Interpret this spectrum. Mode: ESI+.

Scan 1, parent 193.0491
strong (>30%): 193.049 [C10H9O4+ precursor] 172.952 149.023 [C8H5O3+]
medium (5-30%): 190.963 188.924 154.941 150.027 135.044 [C8H7O2+]
weak (<5%): 170.914 136.931
ID: Tentative composition C10H9O4+. Observed at 284 s.

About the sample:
Source: Homo sapiens
Instrument: Q Exactive
Study design: Skin swabs from the left hip of two human corpses were collected at multiple time points during a forensic decomposition study. The design follows days since placement and the transition before and after body rupture.
Preparation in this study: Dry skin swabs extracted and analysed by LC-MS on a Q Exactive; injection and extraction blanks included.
Sample: time: 6 days since placement; material: skin swab, left hip (dry swab); clinical group: post rupture
Title: Swabs from Forensics Body Decomposition Project
Tags: Corpse, Swab, Decomposition
Accession: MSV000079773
